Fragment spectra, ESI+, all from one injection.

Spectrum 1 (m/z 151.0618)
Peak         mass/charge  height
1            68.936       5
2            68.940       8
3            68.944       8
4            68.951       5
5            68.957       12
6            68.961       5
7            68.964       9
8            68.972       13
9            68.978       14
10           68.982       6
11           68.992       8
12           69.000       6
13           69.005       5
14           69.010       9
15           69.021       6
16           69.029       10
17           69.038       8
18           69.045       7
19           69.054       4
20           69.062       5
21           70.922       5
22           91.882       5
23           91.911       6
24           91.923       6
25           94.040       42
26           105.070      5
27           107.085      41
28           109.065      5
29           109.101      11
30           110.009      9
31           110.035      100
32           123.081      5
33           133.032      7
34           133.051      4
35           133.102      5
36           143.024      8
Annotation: Ion formula probably C6H7N4O+. Elutes at 1.8 min.
Peaks:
  69.045 C3H5N2+ (loss of C3H2N2O)
  94.040 C4H4N3+ (loss of C2H3NO)
  110.035 C4H4N3O+ (loss of C2H3N)
  133.051 C6H5N4+ (loss of H2O)
Ranked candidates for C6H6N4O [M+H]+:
  1-Methylhypoxanthine, Cn1cnc2nc[nH]c2c1=O, p=30%
  other, p=70%

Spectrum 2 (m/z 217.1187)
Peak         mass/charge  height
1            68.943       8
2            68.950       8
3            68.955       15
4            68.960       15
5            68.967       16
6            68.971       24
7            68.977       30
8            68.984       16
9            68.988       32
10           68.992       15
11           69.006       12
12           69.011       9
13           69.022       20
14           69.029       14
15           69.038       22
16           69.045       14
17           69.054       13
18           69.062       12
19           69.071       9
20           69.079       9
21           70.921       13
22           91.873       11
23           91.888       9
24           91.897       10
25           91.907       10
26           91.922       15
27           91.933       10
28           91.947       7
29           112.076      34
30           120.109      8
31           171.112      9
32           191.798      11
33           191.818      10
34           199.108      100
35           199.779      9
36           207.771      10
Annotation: Ion formula probably C9H17N2O4+. A better scan would help confirm this. Much of the strong signal is not assigned to this ion. Elutes at 1.8 min.

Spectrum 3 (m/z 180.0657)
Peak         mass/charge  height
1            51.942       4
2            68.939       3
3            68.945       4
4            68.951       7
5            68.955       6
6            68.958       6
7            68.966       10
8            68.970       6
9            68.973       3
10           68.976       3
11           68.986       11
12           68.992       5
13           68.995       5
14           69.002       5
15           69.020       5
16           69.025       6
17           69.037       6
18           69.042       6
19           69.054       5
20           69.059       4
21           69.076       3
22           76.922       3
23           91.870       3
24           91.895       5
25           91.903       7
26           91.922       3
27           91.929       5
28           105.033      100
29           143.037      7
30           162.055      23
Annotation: [M+H]+ of C9H9NO3; a weak lead is Hippuric acid, O=C(O)CNC(=O)c1ccccc1 or something close to it. Elutes at 2.5 min.
Peaks:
  105.033 C7H5O+ (loss of C2H5NO2)
  162.055 C9H8NO2+ (loss of H2O)

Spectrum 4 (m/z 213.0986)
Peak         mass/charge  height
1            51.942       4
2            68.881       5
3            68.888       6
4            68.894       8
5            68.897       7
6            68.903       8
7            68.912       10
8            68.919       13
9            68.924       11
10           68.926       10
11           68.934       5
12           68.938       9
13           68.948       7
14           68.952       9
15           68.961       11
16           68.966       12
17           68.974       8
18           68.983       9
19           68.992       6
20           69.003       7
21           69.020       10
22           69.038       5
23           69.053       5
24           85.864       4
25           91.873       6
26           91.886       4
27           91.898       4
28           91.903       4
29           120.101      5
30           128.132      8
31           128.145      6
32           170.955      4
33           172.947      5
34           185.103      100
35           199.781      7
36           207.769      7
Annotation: Losses from the precursor: CO to 185.103. No formula scored well. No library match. Elutes at 2.6 min.

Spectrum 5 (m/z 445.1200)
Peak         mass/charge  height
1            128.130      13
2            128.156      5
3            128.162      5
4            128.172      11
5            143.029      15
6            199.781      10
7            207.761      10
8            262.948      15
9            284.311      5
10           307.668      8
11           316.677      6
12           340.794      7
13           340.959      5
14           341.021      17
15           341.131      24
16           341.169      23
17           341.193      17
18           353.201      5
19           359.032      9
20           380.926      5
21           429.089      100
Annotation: Reads as siloxane background ion. A better scan would help confirm this. Elutes at 3.0 min.

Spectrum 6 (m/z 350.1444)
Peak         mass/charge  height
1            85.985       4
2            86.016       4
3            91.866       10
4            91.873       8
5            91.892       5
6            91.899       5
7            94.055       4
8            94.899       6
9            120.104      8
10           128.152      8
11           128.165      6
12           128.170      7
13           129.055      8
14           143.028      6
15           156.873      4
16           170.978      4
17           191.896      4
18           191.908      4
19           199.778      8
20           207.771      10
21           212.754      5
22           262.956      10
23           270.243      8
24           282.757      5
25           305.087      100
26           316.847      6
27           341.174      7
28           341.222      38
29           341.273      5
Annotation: Losses from the precursor: C2H7N to 305.087. No formula scored well. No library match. Elutes at 3.1 min.

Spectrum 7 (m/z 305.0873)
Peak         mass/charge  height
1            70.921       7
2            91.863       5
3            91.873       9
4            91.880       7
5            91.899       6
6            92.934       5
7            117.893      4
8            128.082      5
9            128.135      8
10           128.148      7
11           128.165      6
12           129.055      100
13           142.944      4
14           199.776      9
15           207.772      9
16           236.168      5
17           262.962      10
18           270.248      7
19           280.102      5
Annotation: Ion formula probably C12H17O9+. Another ion of the same compound would help confirm this. Elutes at 3.1 min.
Peaks:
  129.055 C6H9O3+ (loss of C6H8O6)

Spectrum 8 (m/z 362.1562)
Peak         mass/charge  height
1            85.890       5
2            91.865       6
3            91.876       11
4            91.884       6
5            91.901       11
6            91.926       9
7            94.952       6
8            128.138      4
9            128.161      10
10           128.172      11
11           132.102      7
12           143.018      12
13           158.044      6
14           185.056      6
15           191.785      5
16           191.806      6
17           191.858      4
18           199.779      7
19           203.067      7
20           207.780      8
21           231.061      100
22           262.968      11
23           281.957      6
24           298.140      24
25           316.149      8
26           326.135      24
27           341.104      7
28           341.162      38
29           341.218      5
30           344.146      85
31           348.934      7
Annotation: Ion formula probably C14H24N3O8+. A better scan would help confirm this. Elutes at 3.4 min.

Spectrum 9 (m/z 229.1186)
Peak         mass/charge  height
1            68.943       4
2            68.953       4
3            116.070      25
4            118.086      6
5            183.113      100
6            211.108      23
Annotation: C10H17N2O4+; most likely C10H16N2O4 as [M+H]+. No structure assigned. Likely class: Carboxylic acids and derivatives. Elutes at 3.9 min.
Peaks:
  116.070 C5H10NO2+ (loss of C5H7NO2)
  118.086 C5H12NO2+ (loss of C5H5NO2)
  183.113 C9H15N2O2+ (loss of CH2O2)
  211.108 C10H15N2O3+ (loss of H2O)
Ranked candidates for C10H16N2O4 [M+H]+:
  Pyroglutamylvaline, CC(C)C(NC(=O)C1CCC(=O)N1)C(=O)O, p=30%
  3-(3,6-dioxo-5-propan-2-ylpiperazin-2-yl)propanoic acid, CC(C)C1NC(=O)C(CCC(=O)O)NC1=O, p=11%
  other, p=59%

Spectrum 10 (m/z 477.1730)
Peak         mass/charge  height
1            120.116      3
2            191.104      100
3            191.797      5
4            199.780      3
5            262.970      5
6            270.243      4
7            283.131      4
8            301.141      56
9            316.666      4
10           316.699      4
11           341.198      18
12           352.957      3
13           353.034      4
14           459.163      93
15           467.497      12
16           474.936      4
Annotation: Ion formula probably C22H30NaO10+. A better scan would help confirm this. Elutes at 4.0 min.
Peaks:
  191.104 C10H16NaO2+
  301.141 C16H22NaO4+ (loss of C6H8O6)
  459.163 C22H28NaO9+ (loss of H2O)

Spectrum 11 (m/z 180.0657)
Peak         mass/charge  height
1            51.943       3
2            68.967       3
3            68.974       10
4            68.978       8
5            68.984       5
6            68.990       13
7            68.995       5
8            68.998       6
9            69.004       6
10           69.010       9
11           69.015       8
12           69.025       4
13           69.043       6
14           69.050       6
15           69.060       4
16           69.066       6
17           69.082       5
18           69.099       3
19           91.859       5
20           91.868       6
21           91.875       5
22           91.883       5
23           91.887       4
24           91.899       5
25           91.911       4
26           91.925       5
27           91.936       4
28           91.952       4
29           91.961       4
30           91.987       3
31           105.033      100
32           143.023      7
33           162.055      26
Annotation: [M+H]+ of C9H9NO3; a weak lead is Hippuric acid, O=C(O)CNC(=O)c1ccccc1 or something close to it. Elutes at 5.4 min.
Peaks:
  105.033 C7H5O+ (loss of C2H5NO2)
  162.055 C9H8NO2+ (loss of H2O)

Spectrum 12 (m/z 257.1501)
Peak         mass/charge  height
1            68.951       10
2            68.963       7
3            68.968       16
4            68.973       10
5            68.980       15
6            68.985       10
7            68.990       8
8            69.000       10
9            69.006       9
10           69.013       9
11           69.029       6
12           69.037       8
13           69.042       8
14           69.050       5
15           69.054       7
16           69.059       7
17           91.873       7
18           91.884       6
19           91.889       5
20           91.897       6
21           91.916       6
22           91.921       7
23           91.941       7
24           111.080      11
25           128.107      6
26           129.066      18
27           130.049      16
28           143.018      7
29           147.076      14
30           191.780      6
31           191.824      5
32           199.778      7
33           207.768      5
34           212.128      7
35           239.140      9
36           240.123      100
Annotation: Ion formula probably C12H21N2O4+. A better scan would help confirm this. Elutes at 5.7 min.
Peaks:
  111.080 C7H11O+ (loss of C5H10N2O3)
  128.107 C7H14NO+ (loss of C5H7NO3)
  129.066 C5H9N2O2+ (loss of C7H12O2)
  130.049 C5H8NO3+ (loss of C7H13NO)
  147.076 C5H11N2O3+ (loss of C7H10O)
  212.128 C11H18NO3+ (loss of CH3NO)
  240.123 C12H18NO4+ (loss of NH3)

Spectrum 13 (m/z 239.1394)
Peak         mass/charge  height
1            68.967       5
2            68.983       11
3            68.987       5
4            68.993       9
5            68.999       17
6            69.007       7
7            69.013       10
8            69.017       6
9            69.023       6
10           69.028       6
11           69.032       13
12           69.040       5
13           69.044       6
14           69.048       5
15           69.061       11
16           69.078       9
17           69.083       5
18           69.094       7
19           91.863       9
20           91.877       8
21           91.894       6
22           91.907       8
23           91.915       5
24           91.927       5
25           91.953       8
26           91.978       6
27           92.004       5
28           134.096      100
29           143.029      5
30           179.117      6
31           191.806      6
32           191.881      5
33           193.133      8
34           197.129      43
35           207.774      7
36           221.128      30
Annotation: C12H19N2O3+; most likely C12H18N2O3 as [M+H]+. No structure assigned. Likely class: Carboxylic acids and derivatives. A better scan would help confirm this. Elutes at 6.2 min.
Peaks:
  69.044 C3H5N2+ (loss of C9H14O3)
  134.096 C9H12N+ (loss of C3H7NO3)
  179.117 C10H15N2O+ (loss of C2H4O2)
  193.133 C11H17N2O+ (loss of CH2O2)
  197.129 C10H17N2O2+ (loss of C2H2O)
  221.128 C12H17N2O2+ (loss of H2O)
Ranked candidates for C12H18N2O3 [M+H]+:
  CC(=O)NC(CCCCn1cccc1)C(=O)O (in silico), p=16%
  other, p=84%

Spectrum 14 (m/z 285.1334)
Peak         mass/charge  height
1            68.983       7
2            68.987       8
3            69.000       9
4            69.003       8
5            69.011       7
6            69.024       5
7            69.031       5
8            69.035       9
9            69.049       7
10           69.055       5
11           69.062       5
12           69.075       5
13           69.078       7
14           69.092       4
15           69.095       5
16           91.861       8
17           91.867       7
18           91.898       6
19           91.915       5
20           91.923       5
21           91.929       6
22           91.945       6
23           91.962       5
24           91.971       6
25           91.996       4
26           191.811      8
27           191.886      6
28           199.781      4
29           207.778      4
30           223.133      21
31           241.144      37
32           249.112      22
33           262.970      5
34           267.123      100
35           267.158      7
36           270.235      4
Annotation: Ion formula C14H21O6+; adduct and structure open. A better scan would help confirm this. Elutes at 6.2 min.
Peaks:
  241.144 C13H21O4+ (loss of CO2)
  249.112 C14H17O4+ (loss of 2 H2O)
  267.123 C14H19O5+ (loss of H2O)

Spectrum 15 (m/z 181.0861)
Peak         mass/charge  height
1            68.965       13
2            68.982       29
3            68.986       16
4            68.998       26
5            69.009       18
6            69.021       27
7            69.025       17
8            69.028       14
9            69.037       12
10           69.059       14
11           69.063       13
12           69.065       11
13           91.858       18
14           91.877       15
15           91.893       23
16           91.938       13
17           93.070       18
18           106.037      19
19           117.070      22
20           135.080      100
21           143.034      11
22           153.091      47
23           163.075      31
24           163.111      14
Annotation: Ion formula C10H13O3+; adduct and structure open. Much of the strong signal is not assigned to this ion. Elutes at 6.3 min.

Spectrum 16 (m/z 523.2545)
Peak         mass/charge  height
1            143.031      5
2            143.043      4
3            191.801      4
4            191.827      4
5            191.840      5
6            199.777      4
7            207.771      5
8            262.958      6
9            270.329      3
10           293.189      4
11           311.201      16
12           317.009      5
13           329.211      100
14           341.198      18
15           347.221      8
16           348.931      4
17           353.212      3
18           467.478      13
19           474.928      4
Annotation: Ion formula probably C27H39O10+. A better scan would help confirm this. Elutes at 6.3 min.
Peaks:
  293.189 C21H25O+
  311.201 C21H27O2+
  329.211 C21H29O3+ (loss of C6H10O7)
  347.221 C21H31O4+ (loss of C6H8O6)

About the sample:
Acquired on: LTQ Orbitrap
Run type: pooled QC
Method: positive ionization, DDA, LTQ Orbitrap
Study: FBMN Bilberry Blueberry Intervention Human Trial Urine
Tags: Metabolomics, Clinical trial, Human Urine, High Resolution LC-MS
